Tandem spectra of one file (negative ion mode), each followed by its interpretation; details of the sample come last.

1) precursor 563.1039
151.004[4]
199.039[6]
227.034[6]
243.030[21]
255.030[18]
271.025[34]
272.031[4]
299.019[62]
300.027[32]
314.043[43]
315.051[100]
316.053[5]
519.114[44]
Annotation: The ion is C25H23O15-. Energy setting: 27.5.

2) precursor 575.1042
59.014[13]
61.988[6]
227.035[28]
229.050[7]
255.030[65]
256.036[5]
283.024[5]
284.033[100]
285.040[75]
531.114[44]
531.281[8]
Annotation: Ion C26H23O15-, likely [M-H]- of C26H24O15; structure open. Energy setting: 27.5.

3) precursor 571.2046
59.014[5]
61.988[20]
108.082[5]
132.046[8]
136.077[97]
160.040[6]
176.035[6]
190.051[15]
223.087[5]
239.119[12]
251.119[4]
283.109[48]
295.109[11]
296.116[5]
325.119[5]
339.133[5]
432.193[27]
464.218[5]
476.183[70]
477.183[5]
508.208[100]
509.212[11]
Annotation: Ion formula probably C27H31N4O10-. Energy setting: 27.5.
Peak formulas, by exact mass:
- 59.014 = C2H3O2-
- 108.082 = C7H10N-
- 132.046 = C8H6NO-
- 136.077 = C8H10NO-
- 176.035 = C9H6NO3-
- 190.051 = C10H8NO3-
- 239.119 = C15H15N2O-
- 283.109 = C16H15N2O3-
- 295.109 = C17H15N2O3-
- 296.116 = C14H18NO6-
- 432.193 = C22H28N2O7-•
- 476.183 = C23H28N2O9-•

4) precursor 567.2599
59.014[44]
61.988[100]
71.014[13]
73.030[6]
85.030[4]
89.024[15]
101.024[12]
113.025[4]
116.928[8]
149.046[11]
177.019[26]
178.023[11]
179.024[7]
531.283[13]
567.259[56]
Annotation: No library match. No formula scored well. Losses from the precursor: HCl to 531.283. Fragments with one fitting formula: 101.024 C4H5O3-, 89.024 C3H5O3-, 73.030 C3H5O2-, 71.014 C3H3O2-, 59.014 C2H3O2-. Possible markers: 89.024 (lactate). Energy setting: 27.5.

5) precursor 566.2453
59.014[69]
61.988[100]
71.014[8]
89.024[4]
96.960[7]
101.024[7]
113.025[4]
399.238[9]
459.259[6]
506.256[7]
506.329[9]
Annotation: Ion formula probably C24H40NO14-. Energy setting: 27.5.
Peak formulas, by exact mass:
- 59.014 = C2H3O2-
- 71.014 = C3H3O2-
- 89.024 = C3H5O3-
- 101.024 = C4H5O3-
- 113.025 = C5H5O3-

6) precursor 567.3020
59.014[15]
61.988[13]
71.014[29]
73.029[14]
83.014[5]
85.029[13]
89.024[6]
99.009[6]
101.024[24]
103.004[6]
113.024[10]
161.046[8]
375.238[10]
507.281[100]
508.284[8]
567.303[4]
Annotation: The ion is C26H47O13-. Energy setting: 27.5.

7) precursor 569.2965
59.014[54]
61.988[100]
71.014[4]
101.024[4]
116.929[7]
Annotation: The ion is C29H45O11-. Much of the strong signal is not assigned to this ion. Energy setting: 27.5.

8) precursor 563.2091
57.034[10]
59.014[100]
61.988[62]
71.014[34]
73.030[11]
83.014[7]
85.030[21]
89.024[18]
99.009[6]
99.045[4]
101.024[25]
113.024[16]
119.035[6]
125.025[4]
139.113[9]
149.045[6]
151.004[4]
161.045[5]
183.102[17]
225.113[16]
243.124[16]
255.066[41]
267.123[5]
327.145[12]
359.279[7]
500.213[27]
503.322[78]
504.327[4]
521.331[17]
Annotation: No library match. No formula scored well. Fragments with one fitting formula: 139.113 C9H15O-, 119.035 C4H7O4-, 113.024 C5H5O3-, 101.024 C4H5O3-, 99.009 C4H3O3-, 89.024 C3H5O3-, 85.030 C4H5O2-, 83.014 C4H3O2-, 73.030 C3H5O2-, 71.014 C3H3O2-, 59.014 C2H3O2-, 57.034 C3H5O-. Possible markers: 113.024 (hexuronic acid or hexose fragment), 89.024 (lactate). Energy setting: 27.5.

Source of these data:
Source given for the study: Sedum alfredii
MS platform: Q Exactive
Study: Reference metabolome of Sedum alfredii, several tissues, redundant spectra removed
